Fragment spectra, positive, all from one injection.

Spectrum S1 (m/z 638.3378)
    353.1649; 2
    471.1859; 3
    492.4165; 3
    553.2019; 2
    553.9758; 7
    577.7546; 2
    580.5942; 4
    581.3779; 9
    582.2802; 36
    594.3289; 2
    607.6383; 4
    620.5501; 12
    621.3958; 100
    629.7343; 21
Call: Tentative composition C33H54NO7P2+. This ion alone may not settle the call. Much of the strong signal is not assigned to this ion. tR 733 s.

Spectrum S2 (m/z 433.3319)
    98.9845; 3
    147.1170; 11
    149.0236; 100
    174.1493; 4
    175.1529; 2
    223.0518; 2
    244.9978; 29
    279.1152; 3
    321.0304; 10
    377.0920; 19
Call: Fragments with one fitting formula: 147.1170 C11H15+. Ranked ion formulas (unconfirmed): C27H45O4+ 0.15. tR 730 s.

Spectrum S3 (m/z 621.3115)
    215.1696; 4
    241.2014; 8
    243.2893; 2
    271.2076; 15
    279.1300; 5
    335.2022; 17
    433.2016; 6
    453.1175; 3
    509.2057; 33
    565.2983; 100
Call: The ion is C33H51O7P2+. This scan alone may not settle the call. Much of the strong signal is not assigned to this ion. tR 730 s.

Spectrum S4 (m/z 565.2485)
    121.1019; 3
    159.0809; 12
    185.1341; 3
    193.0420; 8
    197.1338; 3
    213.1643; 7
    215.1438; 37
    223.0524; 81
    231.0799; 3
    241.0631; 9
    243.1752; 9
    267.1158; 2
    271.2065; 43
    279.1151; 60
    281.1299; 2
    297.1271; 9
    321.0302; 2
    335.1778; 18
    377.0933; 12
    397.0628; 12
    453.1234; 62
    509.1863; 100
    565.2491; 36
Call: Tentative composition C29H43O7P2+. Confidence 0.58. tR 733 s.
Peak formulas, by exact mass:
- 159.0809 C11H11O+
- 213.1643 C16H21+
- 215.1438 C15H19O+
- 223.0524 C11H12O3P+
- 241.0631 C11H14O4P+
- 243.1752 C17H23O+
- 271.2065 C19H27O+
- 279.1151 C15H20O3P+
- 297.1271 C22H17O+
- 335.1778 C19H28O3P+
- 377.0933 C15H23O7P2+ (loss of C14H20)
- 453.1234 C21H27O7P2+ (loss of C8H16)
- 509.1863 C25H35O7P2+ (loss of C4H8)
- 565.2491 C29H43O7P2+ precursor

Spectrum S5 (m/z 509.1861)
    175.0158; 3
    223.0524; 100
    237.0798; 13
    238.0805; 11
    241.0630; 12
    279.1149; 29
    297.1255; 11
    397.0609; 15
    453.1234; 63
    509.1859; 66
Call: Likely metal adduct ion. Confidence 0.66. tR 725 s.

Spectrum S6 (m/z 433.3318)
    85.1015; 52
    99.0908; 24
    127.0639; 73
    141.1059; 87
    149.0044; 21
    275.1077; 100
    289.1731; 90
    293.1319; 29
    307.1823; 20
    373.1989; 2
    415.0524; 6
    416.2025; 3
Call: Tentative composition C27H45O4+. This scan alone may not settle the call. Much of the strong signal is not assigned to this ion. tR 750 s.

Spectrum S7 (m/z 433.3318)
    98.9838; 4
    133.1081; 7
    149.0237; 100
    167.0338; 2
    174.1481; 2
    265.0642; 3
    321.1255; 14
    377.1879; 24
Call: Tentative composition C27H45O4+. This scan alone may not settle the call. Confidence 0.78. tR 758 s.
Peak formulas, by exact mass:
- 149.0237 C8H5O3+

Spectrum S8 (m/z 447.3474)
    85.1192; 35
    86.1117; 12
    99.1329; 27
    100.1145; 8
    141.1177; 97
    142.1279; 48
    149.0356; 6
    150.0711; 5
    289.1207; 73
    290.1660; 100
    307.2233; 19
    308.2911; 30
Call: Tentative composition C28H47O4+. This scan alone may not settle the call. Much of the strong signal is not assigned to this ion. tR 748 s.

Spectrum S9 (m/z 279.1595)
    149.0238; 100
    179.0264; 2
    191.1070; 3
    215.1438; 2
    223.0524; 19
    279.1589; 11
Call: Likely formula C16H22O4 ([M+H]+, ion C16H23O4+). Class: Benzene and substituted derivatives. Confidence 0.85. tR 734 s.
Ranked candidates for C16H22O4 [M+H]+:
- Diisobutyl phthalate, CC(C)COC(=O)c1ccccc1C(=O)OCC(C)C 0.21
- Dibutyl phthalate, CCCCOC(=O)c1ccccc1C(=O)OCCCC 0.06
- Octyl hydrogen phthalate, CCCCCCCCOC(=O)c1ccccc1C(=O)O 0.06
- something else 0.67
Peak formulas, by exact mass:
- 149.0238 C8H5O3+ (loss of C8H18O)
- 279.1589 C16H23O4+ precursor

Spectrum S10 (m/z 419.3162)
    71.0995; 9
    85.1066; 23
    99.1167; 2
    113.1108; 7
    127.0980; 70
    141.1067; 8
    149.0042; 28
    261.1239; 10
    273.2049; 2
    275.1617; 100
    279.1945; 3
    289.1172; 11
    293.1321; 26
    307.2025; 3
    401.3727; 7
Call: The ion is C26H43O4+. This scan alone may not settle the call. Much of the strong signal is not assigned to this ion. tR 764 s.

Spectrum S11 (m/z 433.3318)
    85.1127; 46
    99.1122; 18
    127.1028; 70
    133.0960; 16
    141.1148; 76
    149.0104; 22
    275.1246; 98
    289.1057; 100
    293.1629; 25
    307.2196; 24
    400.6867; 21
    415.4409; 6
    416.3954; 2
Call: Tentative composition C27H45O4+. This scan alone may not settle the call. Much of the strong signal is not assigned to this ion. tR 769 s.

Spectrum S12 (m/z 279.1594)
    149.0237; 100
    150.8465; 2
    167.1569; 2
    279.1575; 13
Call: Likely formula C16H22O4 ([M+H]+, ion C16H23O4+). Class: Benzene and substituted derivatives. Confidence 0.76. tR 762 s.
Ranked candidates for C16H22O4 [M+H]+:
- Dibutyl phthalate, CCCCOC(=O)c1ccccc1C(=O)OCCCC 0.34
- Diisobutyl phthalate, CC(C)COC(=O)c1ccccc1C(=O)OCC(C)C 0.08
- Octyl hydrogen phthalate, CCCCCCCCOC(=O)c1ccccc1C(=O)O 0.07
- 2-Methyl butyl propyl phthalate, CCCOC(=O)c1ccccc1C(=O)OCC(C)CC 0.03
- something else 0.48
Peak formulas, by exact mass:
- 149.0237 C8H5O3+ (loss of C8H18O)
- 279.1575 C16H23O4+ precursor

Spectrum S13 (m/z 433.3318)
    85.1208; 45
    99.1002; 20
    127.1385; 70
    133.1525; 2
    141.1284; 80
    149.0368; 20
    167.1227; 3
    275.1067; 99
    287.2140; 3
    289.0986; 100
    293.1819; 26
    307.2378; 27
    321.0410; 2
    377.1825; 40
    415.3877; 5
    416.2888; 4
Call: Tentative composition C27H45O4+. Much of the strong signal is not assigned to this ion. tR 759 s.

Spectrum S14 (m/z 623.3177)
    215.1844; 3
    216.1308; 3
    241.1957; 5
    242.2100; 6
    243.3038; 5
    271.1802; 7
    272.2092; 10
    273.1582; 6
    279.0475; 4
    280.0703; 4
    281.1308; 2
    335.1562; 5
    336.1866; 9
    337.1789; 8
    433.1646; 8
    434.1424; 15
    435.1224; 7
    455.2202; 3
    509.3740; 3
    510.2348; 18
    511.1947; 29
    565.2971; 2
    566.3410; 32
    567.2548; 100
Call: Tentative composition C33H51O7P2+. The selected precursor is its M+2 isotope peak. tR 725 s.

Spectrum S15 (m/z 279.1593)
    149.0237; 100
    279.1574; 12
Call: Likely formula C16H22O4 ([M+H]+, ion C16H23O4+). Confidence 0.77. tR 753 s.
Ranked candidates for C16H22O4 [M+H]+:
- Diisobutyl phthalate, CC(C)COC(=O)c1ccccc1C(=O)OCC(C)C 0.30
- Dibutyl phthalate, CCCCOC(=O)c1ccccc1C(=O)OCCCC 0.08
- Octyl hydrogen phthalate, CCCCCCCCOC(=O)c1ccccc1C(=O)O 0.07
- something else 0.55
Peak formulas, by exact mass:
- 149.0237 C8H5O3+ (loss of C8H18O)
- 279.1574 C16H23O4+ precursor

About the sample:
MS platform: LTQ Velos ETD
Preparation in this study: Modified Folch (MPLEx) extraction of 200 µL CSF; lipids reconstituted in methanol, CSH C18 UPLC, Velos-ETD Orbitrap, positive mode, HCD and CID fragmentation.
Run type: pooled QC
Method: lipidomics LC-MS/MS positive mode
Title: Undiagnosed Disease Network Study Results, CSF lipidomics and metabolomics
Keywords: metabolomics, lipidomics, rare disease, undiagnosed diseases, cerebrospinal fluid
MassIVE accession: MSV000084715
